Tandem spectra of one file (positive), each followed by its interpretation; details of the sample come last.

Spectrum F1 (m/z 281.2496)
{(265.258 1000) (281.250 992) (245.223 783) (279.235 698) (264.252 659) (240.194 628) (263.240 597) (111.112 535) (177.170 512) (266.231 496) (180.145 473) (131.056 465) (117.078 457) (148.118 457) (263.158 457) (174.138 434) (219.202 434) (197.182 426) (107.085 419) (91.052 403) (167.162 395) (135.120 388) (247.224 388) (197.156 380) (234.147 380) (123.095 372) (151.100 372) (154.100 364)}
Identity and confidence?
Ion formula probably C18H33O2+. This scan alone may not settle the call. Some main peaks are unassigned, so the spectrum may be mixed. Elutes at 7.5 min.

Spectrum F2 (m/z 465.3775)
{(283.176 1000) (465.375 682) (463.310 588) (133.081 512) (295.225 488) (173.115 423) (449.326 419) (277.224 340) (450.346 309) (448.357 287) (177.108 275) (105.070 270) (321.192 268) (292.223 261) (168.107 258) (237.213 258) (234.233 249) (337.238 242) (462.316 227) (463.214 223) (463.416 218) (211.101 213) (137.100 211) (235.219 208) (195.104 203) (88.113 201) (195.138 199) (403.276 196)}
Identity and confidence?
Ion formula probably C25H53O7+. This scan alone may not settle the call. Some main peaks are unassigned, so the spectrum may be mixed. Elutes at 6.9 min.

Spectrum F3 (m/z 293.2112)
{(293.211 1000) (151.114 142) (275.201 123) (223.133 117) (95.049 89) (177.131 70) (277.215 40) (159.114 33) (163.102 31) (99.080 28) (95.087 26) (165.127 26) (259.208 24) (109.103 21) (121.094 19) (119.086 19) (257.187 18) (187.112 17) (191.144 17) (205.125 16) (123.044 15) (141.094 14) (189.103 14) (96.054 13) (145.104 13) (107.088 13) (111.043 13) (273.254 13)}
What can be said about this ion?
Ion formula C18H29O3+; adduct and structure open. Estimated probability 0.95. Elutes at 6.8 min.
Assigned peaks: 293.211 C18H29O3+ (precursor) | 275.201 C18H27O2+ | 257.187 C18H25O+ | 223.133 C13H19O3+ | 191.144 C13H19O+ | 165.127 C11H17O+ | 123.044 C7H7O2+ | 119.086 C9H11+ | 111.043 C6H7O2+ | 99.080 C6H11O+ | 95.087 C7H11+ | 95.049 C6H7O+

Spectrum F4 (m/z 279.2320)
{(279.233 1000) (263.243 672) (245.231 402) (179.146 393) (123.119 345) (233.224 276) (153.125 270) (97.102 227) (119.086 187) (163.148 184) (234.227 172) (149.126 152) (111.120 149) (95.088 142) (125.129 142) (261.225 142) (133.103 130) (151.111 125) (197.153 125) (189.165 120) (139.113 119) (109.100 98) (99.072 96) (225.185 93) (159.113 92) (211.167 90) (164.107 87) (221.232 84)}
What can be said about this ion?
Ion formula probably C18H31O2+. Elutes at 7.3 min.

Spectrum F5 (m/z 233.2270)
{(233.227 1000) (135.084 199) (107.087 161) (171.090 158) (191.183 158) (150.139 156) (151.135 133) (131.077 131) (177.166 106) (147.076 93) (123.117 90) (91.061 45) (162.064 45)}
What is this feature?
Ion formula C17H29+; adduct and structure open. This scan alone may not settle the call. Elutes at 6.4 min.

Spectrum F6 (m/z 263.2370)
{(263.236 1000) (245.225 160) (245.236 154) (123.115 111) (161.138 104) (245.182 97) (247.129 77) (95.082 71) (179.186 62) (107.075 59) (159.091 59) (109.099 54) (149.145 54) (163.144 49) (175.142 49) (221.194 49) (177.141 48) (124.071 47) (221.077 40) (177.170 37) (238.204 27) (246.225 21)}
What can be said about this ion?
Ion formula probably C18H31O+. Elutes at 6.8 min.

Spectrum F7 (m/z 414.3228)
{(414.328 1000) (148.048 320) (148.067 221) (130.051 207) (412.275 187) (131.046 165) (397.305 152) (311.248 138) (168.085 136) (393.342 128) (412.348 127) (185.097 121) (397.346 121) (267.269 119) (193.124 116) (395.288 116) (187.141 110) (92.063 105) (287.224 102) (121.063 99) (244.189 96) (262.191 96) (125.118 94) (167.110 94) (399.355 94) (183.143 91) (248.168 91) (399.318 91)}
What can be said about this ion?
Ion formula probably C23H44NO5+. This scan alone may not settle the call. Elutes at 7.1 min.

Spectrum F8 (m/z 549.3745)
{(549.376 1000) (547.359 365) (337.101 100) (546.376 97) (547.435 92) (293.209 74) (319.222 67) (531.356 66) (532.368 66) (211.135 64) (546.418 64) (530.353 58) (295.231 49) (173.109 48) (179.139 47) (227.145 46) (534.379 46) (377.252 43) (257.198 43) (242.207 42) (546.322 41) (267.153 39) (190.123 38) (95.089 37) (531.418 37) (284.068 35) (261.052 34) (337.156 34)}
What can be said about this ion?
Ion formula probably C30H54NaO7+. Elutes at 7.2 min.

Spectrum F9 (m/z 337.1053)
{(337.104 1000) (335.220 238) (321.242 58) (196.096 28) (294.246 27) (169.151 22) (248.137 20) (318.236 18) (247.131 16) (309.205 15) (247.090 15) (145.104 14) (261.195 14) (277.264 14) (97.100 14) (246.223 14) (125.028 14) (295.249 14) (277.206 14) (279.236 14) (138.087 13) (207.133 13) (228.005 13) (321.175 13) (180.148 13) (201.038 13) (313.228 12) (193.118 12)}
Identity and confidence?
Ion formula probably C18H18NaO5+. This ion alone may not settle the call. Elutes at 6.0 min.

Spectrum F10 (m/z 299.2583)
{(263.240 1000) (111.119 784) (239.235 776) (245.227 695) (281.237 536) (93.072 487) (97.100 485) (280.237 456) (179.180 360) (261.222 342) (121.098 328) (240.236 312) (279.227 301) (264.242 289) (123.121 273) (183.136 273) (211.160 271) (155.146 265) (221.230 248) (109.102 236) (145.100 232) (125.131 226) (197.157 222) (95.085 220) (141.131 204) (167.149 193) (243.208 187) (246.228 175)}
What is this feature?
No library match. Formula: undetermined. Losses from the precursor: 2 H2O to 263.240, 3 H2O to 245.227. Fragments with one fitting formula: 125.131 C9H17+, 109.102 C8H13+, 97.100 C7H13+. Elutes at 6.8 min.

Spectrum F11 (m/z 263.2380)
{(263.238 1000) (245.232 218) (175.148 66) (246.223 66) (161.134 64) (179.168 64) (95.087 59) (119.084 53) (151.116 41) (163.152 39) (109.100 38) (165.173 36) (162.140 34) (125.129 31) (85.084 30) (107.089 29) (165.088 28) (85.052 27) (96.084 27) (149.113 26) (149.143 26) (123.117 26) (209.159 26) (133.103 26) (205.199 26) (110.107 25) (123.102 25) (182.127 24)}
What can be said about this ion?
Ion formula probably C18H31O+. Elutes at 6.2 min.

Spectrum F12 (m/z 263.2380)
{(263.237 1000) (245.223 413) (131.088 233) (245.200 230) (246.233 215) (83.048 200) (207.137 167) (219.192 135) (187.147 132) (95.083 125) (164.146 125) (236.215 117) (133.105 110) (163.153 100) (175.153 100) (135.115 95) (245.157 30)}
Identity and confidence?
Ion formula C18H31O+; adduct and structure open. This scan alone may not settle the call. Elutes at 6.7 min.

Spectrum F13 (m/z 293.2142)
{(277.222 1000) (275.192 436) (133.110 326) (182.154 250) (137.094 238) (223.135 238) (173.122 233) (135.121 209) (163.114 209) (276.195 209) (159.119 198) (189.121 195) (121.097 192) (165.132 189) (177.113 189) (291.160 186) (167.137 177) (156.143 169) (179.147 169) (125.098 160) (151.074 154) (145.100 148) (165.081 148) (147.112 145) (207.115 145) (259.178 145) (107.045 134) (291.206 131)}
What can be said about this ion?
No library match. Formula: undetermined. Fragments with one fitting formula: 147.112 C6H15N2O2+, 125.098 C8H13O+. Elutes at 7.5 min.

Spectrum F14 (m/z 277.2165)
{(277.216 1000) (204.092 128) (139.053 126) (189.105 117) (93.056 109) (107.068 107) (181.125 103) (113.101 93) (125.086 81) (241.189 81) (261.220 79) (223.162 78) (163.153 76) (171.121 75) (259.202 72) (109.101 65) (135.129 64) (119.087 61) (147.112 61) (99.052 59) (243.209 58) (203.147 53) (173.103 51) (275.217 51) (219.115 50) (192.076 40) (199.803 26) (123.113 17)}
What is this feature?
Ion formula C18H29O2+; adduct and structure open. This scan alone may not settle the call. Elutes at 7.0 min.

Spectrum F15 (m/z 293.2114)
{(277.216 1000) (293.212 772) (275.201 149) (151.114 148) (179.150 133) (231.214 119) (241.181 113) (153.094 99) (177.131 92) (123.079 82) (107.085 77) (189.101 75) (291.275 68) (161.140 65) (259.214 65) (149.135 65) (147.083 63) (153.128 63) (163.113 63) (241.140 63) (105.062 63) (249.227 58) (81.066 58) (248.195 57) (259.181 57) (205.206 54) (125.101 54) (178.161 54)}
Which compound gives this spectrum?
Ion formula probably C18H29O3+. Elutes at 6.3 min.

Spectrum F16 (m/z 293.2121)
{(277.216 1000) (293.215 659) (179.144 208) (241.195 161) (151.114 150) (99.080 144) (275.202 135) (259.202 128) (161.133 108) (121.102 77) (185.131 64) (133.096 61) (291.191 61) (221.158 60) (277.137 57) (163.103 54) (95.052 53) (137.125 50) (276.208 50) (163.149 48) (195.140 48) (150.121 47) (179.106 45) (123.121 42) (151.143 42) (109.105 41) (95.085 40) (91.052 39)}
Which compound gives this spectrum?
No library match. Ranked ion formulas (unconfirmed): C18H29O3+ (59% of fragment height). Assuming C18H29O3+: peaks explained: 275.202 C18H27O2+, 195.140 C12H19O2+, 179.144 C12H19O+, 179.106 C11H15O2+, 163.149 C12H19+, 161.133 C12H17+, 121.102 C9H13+, 99.080 C6H11O+. Losses from the precursor: H2O to 275.202. Elutes at 6.3 min.

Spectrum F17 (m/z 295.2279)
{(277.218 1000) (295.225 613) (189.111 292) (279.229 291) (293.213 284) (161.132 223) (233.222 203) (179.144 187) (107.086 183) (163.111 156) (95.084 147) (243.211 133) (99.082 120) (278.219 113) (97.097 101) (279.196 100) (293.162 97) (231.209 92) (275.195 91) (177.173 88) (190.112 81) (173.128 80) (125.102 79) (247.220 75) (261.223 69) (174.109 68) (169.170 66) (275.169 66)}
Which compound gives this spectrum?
Ion formula probably C18H31O3+. Estimated probability 0.87. Elutes at 6.0 min.
Assigned peaks: 295.225 C18H31O3+ (precursor) | 279.196 C17H27O3+ | 277.218 C18H29O2+ | 231.209 C17H27+ | 179.144 C12H19O+ | 163.111 C11H15O+ | 161.132 C12H17+ | 107.086 C8H11+ | 99.082 C6H11O+ | 95.084 C7H11+

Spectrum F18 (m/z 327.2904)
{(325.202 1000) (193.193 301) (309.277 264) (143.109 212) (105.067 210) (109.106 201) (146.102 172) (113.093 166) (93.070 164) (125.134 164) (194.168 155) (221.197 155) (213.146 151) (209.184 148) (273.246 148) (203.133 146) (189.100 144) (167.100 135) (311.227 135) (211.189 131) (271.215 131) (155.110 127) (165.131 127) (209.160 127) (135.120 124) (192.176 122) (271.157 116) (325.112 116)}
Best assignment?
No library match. Formula: undetermined. Fragments with one fitting formula: 143.109 C8H15O2+, 125.134 C9H17+. Elutes at 7.3 min.

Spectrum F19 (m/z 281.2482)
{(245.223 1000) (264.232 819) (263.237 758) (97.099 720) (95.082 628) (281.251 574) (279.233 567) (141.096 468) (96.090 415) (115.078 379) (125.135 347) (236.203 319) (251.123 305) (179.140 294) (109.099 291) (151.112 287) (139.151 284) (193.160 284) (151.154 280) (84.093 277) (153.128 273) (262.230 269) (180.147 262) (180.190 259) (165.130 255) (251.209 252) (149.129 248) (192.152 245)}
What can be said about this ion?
Ion formula probably C18H33O2+. Some main peaks are unassigned, so the spectrum may be mixed. Elutes at 6.8 min.

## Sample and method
Source: Homo sapiens
Mass spectrometer: maXis
Sample: material: skin swab; treatment: decomposition of donor body outdoors; clinical group: deceased; extract: 80% methanol; method: reverse phase C18, positive ESI, maXis II
Project: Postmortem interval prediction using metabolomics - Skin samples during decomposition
